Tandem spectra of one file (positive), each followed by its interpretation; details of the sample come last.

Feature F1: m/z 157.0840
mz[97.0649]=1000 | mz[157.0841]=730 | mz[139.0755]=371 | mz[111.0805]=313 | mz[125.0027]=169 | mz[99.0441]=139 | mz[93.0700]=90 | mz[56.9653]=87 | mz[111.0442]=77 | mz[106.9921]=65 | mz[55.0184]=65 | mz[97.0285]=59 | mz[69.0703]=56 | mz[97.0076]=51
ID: Ion formula probably C6H14NaO3+. A better scan would help confirm this. Estimated probability 0.77. Elutes at 0.8 min.
Peaks:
- m/z 157.0841 C6H14NaO3+ (precursor)
- m/z 97.0649 C6H9O+ loss of H5NaO2
- m/z 69.0703 C5H9+ loss of CH5NaO3
- m/z 55.0184 C3H3O+ loss of C3H11NaO2

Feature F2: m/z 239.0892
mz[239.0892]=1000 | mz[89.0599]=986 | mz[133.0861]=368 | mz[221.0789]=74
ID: Ion C10H16NaO5+, likely [M+Na]+ of C10H16O5; structure open. A better scan would help confirm this. Estimated probability 0.87. Elutes at 0.8 min.
Peaks:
- m/z 239.0892 C10H16NaO5+ (precursor)
- m/z 221.0789 C10H14NaO4+ loss of H2O
- m/z 89.0599 C4H9O2+ loss of C6H7NaO3

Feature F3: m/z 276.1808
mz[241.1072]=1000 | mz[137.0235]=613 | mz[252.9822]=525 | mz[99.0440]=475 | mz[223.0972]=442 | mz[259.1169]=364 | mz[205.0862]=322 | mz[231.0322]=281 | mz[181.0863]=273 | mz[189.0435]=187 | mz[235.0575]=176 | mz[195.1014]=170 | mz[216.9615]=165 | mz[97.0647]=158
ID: Ion formula C13H26NO5+; adduct and structure open. A better scan would help confirm this. Elutes at 0.8 min.

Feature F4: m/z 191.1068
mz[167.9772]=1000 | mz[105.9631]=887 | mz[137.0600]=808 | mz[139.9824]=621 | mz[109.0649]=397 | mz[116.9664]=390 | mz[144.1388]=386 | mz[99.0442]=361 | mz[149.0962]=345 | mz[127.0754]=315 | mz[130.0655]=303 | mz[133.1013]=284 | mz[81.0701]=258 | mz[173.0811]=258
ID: Ion formula C12H15O2+; adduct and structure open. A better scan would help confirm this. Much of the strong signal is not assigned to this ion. Elutes at 0.8 min.

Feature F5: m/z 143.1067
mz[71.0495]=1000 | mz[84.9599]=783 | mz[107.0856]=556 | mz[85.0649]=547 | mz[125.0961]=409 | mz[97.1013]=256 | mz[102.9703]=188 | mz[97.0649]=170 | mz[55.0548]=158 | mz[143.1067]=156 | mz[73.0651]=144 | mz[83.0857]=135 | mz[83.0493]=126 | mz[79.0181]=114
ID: Ion C8H15O2+, likely [M+H]+ of C8H14O2; structure open. Estimated probability 0.87. Elutes at 0.8 min.
Peaks:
- m/z 143.1067 C8H15O2+ (precursor)
- m/z 107.0856 C8H11+ loss of 2 H2O
- m/z 97.1013 C7H13+ loss of CH2O2
- m/z 97.0649 C6H9O+ loss of C2H6O
- m/z 85.0649 C5H9O+ loss of C3H6O
- m/z 83.0857 C6H11+ loss of C2H4O2
- m/z 83.0493 C5H7O+ loss of C3H8O
- m/z 73.0651 C4H9O+ loss of C4H6O
- m/z 71.0495 C4H7O+ loss of C4H8O
- m/z 55.0548 C4H7+ loss of C4H8O2

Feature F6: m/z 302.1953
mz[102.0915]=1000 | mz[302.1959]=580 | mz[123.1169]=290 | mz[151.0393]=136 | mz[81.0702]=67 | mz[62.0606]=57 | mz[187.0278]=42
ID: Tentatively CC1(C)CC(OC(=O)CCC(=O)O)CC(C)(C)N1CCO (C15H27NO5, [M+H]+). Estimated probability 0.69. Elutes at 0.8 min.
Peaks:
- m/z 302.1959 C15H28NO5+ (precursor)
- m/z 151.0393 C8H7O3+ loss of C7H21NO2
- m/z 123.1169 C9H15+ loss of C6H13NO5
- m/z 102.0915 C5H12NO+
- m/z 81.0702 C6H9+
- m/z 62.0606 C2H8NO+
Candidates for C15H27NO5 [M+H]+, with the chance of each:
- CC1(C)CC(OC(=O)CCC(=O)O)CC(C)(C)N1CCO: 0.69
- other: 0.31

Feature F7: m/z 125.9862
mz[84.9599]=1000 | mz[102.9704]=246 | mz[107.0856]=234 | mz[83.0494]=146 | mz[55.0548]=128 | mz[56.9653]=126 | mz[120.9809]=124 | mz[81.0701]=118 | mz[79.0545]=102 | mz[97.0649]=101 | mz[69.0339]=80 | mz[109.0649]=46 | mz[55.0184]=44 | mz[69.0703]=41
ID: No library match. No formula scored well. Elutes at 0.8 min.

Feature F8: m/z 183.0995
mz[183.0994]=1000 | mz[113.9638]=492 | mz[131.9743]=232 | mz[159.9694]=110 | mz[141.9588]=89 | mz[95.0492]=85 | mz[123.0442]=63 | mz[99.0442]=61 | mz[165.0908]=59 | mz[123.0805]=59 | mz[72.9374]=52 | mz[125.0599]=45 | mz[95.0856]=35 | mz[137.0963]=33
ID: Ion formula probably C6H11N6O+. A better scan would help confirm this. Elutes at 0.8 min.

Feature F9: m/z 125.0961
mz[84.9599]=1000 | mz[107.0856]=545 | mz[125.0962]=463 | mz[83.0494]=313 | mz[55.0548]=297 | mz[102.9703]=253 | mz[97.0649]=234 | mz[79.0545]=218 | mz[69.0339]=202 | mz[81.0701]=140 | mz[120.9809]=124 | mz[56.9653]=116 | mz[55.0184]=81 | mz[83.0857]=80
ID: Ion formula probably C8H13O+. May be an in-source fragment. Estimated probability 0.89. Elutes at 0.8 min.
Peaks:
- m/z 107.0856 C8H11+ loss of H2O
- m/z 97.0649 C6H9O+ loss of C2H4
- m/z 83.0857 C6H11+ loss of C2H2O
- m/z 83.0494 C5H7O+ loss of C3H6
- m/z 81.0701 C6H9+ loss of C2H4O
- m/z 79.0545 C6H7+ loss of C2H6O
- m/z 69.0339 C4H5O+ loss of C4H8
- m/z 55.0548 C4H7+ loss of C4H6O
- m/z 55.0184 C3H3O+ loss of C5H10

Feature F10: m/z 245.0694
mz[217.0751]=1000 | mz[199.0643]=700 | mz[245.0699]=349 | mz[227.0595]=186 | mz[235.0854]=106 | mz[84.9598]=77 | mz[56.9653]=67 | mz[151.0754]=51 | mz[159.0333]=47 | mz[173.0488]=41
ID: Reads as metal adduct ion. Estimated probability 0.85. Elutes at 0.8 min.

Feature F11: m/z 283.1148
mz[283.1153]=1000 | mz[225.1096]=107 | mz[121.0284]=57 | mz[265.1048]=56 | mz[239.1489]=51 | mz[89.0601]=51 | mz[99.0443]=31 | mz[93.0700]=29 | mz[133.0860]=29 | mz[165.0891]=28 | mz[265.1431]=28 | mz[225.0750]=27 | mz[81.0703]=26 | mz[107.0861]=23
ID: Ion formula probably C12H20NaO6+. Estimated probability 0.74. Elutes at 0.9 min.
Peaks:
- m/z 283.1153 C12H20NaO6+ (precursor)
- m/z 265.1048 C12H18NaO5+ loss of H2O
- m/z 225.1096 C10H18NaO4+ loss of C2H2O2
- m/z 165.0891 C8H14NaO2+ loss of C4H6O4
- m/z 121.0284 C7H5O2+ loss of C5H15NaO4
- m/z 107.0861 C8H11+ loss of C4H9NaO6
- m/z 99.0443 C5H7O2+ loss of C7H13NaO4
- m/z 93.0700 C7H9+ loss of C5H11NaO6
- m/z 89.0601 C4H9O2+ loss of C8H11NaO4
- m/z 81.0703 C6H9+
Candidates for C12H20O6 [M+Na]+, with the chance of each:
- CC1(C)OC2C(O)C3OC(C)(C)OC3C(O)C2O1: 0.14
- CC1(C)OC2C(O)C(O)C3OC(C)(C)OC3C2O1: 0.11
- other: 0.75

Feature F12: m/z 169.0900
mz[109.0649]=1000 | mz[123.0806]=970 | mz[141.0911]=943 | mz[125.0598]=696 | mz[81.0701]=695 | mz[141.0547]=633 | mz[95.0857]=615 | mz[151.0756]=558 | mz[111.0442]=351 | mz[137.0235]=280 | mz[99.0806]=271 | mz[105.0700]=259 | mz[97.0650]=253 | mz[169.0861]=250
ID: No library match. No formula scored well. Elutes at 0.9 min.

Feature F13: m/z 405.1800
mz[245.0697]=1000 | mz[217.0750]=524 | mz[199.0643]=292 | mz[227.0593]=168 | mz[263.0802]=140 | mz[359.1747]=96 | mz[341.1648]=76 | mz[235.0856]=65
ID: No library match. Candidate ion formulas, none certain: C16H29N4O6S+ (score 0.20, explains 100%). Elutes at 0.9 min.

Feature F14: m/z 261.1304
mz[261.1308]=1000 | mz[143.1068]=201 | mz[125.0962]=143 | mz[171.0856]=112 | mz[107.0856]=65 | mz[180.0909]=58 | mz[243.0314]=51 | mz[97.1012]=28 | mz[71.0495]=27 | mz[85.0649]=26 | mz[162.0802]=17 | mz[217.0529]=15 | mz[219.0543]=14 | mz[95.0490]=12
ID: Tentatively pentaethylene glycol, OCCOCCOCCOCCOCCO (C10H22O6, [M+Na]+). This ion alone may not settle the call. Estimated probability 0.51. Elutes at 0.9 min.
Peaks:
- m/z 261.1308 C10H22NaO6+ (precursor)
- m/z 143.1068 C8H15O2+ loss of C2H7NaO4
- m/z 107.0856 C8H11+ loss of C2H11NaO6
- m/z 97.1012 C7H13+ loss of C3H9NaO6
- m/z 95.0490 C6H7O+ loss of C4H15NaO5
- m/z 85.0649 C5H9O+ loss of C5H13NaO5
- m/z 71.0495 C4H7O+ loss of C6H15NaO5

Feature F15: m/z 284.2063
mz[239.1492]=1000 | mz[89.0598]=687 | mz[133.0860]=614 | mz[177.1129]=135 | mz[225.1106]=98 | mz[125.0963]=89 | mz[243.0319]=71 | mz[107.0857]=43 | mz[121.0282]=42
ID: Tentatively 3,6,9,12,15-Pentaoxaheptadecan-1-ol, CCOCCOCCOCCOCCOCCO (C12H26O6, [M+NH4]+). Likely class: Organooxygen compounds. Estimated probability 0.51. Elutes at 0.9 min.
Peaks:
- m/z 239.1492 C10H23O6+ loss of C2H7N
- m/z 107.0857 C8H11+ loss of C4H19NO6
- m/z 89.0598 C4H9O2+ loss of C8H21NO4
Candidates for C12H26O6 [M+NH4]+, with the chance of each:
- 3,6,9,12,15-Pentaoxaheptadecan-1-ol, CCOCCOCCOCCOCCOCCO: 0.51
- other: 0.49

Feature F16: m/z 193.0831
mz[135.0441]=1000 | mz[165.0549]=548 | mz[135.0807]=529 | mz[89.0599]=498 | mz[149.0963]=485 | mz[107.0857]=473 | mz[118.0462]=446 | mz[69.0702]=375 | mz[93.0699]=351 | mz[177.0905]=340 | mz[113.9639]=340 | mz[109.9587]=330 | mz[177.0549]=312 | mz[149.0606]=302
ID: Ion formula C9H14NaO3+; adduct and structure open. This ion alone may not settle the call. Elutes at 0.9 min.

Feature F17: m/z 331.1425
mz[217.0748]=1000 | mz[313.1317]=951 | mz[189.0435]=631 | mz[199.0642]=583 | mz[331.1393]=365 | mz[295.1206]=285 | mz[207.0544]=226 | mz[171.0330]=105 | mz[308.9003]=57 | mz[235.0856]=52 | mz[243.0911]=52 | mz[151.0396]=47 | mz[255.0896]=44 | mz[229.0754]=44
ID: Reads as metal adduct ion. Estimated probability 0.51. Elutes at 0.9 min.

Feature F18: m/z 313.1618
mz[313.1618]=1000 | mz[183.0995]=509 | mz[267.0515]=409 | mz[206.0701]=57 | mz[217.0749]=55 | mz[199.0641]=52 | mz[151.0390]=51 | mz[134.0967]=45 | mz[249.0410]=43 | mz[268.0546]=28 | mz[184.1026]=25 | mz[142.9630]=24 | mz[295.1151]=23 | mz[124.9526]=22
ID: Ion formula C14H26NaO6+; adduct and structure open. A better scan would help confirm this. Elutes at 0.9 min.

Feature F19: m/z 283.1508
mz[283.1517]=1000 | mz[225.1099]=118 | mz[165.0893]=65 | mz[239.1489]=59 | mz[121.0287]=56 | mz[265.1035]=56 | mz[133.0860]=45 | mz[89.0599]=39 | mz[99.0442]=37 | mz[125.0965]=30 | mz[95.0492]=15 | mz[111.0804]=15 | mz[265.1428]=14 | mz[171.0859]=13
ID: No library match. No formula scored well. Small ions: 89.0599 C4H9O2+. Elutes at 0.9 min.

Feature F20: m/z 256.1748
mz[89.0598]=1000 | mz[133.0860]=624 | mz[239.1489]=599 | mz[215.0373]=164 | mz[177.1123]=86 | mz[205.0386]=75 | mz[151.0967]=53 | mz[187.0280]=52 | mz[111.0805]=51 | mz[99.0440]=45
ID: Tentatively pentaethylene glycol, OCCOCCOCCOCCOCCO (C10H22O6, [M+NH4]+). Estimated probability 0.62. Elutes at 0.9 min.
Peaks:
- m/z 239.1489 C10H23O6+ loss of NH3
- m/z 177.1123 C8H17O4+ loss of C2H9NO2
- m/z 151.0967 C6H15O4+ loss of C4H11NO2
- m/z 111.0805 C7H11O+ loss of C3H15NO5
- m/z 99.0440 C5H7O2+ loss of C5H19NO4
- m/z 89.0598 C4H9O2+ loss of C6H17NO4
Candidates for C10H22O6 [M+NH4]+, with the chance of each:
- pentaethylene glycol, OCCOCCOCCOCCOCCO: 0.62
- other: 0.38

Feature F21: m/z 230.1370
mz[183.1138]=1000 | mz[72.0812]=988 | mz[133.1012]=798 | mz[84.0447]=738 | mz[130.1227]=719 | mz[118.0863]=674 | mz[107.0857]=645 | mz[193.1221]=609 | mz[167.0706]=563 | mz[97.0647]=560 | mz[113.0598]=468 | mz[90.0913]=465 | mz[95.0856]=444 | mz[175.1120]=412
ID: Ion formula C11H20NO4+; adduct and structure open. Likely class: Carboxylic acids and derivatives. Estimated probability 0.96. Elutes at 1.0 min.
Peaks:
- m/z 167.0706 C9H11O3+ loss of C2H9NO
- m/z 130.1227 C7H16NO+ loss of C4H4O3
- m/z 118.0863 C5H12NO2+ loss of C6H8O2
- m/z 113.0598 C6H9O2+ loss of C5H11NO2
- m/z 107.0857 C8H11+ loss of C3H9NO4
- m/z 97.0647 C6H9O+ loss of C5H11NO3
- m/z 95.0856 C7H11+ loss of C4H9NO4
- m/z 90.0913 C4H12NO+ loss of C7H8O3
- m/z 84.0447 C4H6NO+ loss of C7H14O3
- m/z 72.0812 C4H10N+ loss of C7H10O4

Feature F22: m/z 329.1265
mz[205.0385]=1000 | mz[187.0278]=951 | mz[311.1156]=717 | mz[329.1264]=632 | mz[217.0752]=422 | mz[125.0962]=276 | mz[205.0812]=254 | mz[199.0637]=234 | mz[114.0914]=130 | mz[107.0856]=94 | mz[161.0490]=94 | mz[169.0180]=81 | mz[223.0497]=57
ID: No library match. No formula scored well. Precursor loses H2O to 311.1156. Small ions: 107.0856 C8H11+. Elutes at 1.0 min.

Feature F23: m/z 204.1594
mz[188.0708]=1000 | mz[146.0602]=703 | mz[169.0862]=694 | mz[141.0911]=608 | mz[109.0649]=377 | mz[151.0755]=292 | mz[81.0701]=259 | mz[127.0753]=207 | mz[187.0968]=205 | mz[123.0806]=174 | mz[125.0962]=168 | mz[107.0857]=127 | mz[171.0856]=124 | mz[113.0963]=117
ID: Ion C10H22NO3+, likely [M+NH4]+ of C10H18O3; structure open. Much of the strong signal is not assigned to this ion. Elutes at 1.0 min.

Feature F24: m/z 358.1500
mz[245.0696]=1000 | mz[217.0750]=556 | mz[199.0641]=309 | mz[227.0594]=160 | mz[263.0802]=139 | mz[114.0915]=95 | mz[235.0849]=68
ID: Ion formula probably C16H24NO8+. This ion alone may not settle the call. Estimated probability 0.62. Elutes at 1.0 min.
Peaks:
- m/z 263.0802 C13H13NO5+•
- m/z 245.0696 C13H11NO4+•
- m/z 114.0915 C6H12NO+

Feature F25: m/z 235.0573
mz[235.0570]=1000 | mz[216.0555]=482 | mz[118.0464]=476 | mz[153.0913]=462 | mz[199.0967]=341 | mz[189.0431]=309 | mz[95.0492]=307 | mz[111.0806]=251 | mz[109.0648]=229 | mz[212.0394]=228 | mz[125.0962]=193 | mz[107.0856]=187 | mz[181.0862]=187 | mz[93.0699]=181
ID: Ion formula probably C10H12NaO5+. Elutes at 1.0 min.

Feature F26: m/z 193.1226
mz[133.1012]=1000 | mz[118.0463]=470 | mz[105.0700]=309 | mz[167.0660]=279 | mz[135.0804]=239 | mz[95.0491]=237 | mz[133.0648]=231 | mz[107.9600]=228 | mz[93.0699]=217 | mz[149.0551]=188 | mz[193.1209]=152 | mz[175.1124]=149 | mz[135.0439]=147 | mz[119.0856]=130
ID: Ion C12H17O2+, likely [M+H]+ of C12H16O2; structure open. Estimated probability 0.87. Elutes at 1.0 min.
Peaks:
- m/z 193.1209 C12H17O2+ (precursor)
- m/z 175.1124 C12H15O+ loss of H2O
- m/z 135.0439 C8H7O2+ loss of C4H10
- m/z 133.0648 C9H9O+ loss of C3H8O
- m/z 119.0856 C9H11+ loss of C3H6O2
- m/z 105.0700 C8H9+ loss of C4H8O2
- m/z 95.0491 C6H7O+ loss of C6H10O
- m/z 93.0699 C7H9+ loss of C5H8O2

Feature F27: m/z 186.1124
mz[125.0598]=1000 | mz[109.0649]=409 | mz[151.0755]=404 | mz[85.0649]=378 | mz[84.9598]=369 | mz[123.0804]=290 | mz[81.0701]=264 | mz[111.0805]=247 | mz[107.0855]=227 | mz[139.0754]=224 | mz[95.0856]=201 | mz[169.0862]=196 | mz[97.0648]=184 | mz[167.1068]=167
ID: Ion formula probably C9H16NO3+. Estimated probability 0.59. Elutes at 1.0 min.
Peaks:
- m/z 169.0862 C9H13O3+ loss of NH3
- m/z 151.0755 C9H11O2+ loss of H2O + NH3
- m/z 139.0754 C8H11O2+ loss of CH5NO
- m/z 125.0598 C7H9O2+ loss of C2H7NO
- m/z 111.0805 C7H11O+ loss of C2H5NO2
- m/z 109.0649 C7H9O+ loss of C2H7NO2
- m/z 107.0855 C8H11+ loss of CH5NO3
- m/z 97.0648 C6H9O+ loss of C3H7NO2
- m/z 95.0856 C7H11+ loss of C2H5NO3
- m/z 85.0649 C5H9O+ loss of C4H7NO2
- m/z 81.0701 C6H9+ loss of C3H7NO3

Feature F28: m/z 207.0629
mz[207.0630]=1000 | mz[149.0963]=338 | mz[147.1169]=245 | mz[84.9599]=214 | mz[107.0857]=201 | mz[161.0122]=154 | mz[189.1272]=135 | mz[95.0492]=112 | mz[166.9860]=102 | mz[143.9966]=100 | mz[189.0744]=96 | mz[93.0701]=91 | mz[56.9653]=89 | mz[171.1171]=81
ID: Ion formula C9H12NaO4+; adduct and structure open. This ion alone may not settle the call. Elutes at 1.0 min.

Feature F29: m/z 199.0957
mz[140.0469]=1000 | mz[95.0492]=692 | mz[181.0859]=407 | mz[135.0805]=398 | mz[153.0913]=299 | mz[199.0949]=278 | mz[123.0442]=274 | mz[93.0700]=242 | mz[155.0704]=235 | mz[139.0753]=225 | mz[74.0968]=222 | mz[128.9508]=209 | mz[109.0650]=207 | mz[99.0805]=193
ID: Ion formula C10H15O4+; adduct and structure open. A better scan would help confirm this. Estimated probability 0.93. Elutes at 1.1 min.
Peaks:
- m/z 199.0949 C10H15O4+ (precursor)
- m/z 181.0859 C10H13O3+ loss of H2O
- m/z 155.0704 C8H11O3+ loss of C2H4O
- m/z 153.0913 C9H13O2+ loss of CH2O2
- m/z 140.0469 C7H8O3+•
- m/z 139.0753 C8H11O2+ loss of C2H4O2
- m/z 123.0442 C7H7O2+ loss of C3H8O2
- m/z 109.0650 C7H9O+ loss of C3H6O3
- m/z 99.0805 C6H11O+ loss of C4H4O3
- m/z 95.0492 C6H7O+ loss of C4H8O3
- m/z 93.0700 C7H9+ loss of C3H6O4

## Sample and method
Organism: Homo sapiens
MS platform: Q Exactive
Material: arm skin
Extract: ethanol-water (9:1)
Method: C18 positive ESI, Q Exactive
Clinical group: healthy
Title: Amerindians UrbanizationGradient
Repository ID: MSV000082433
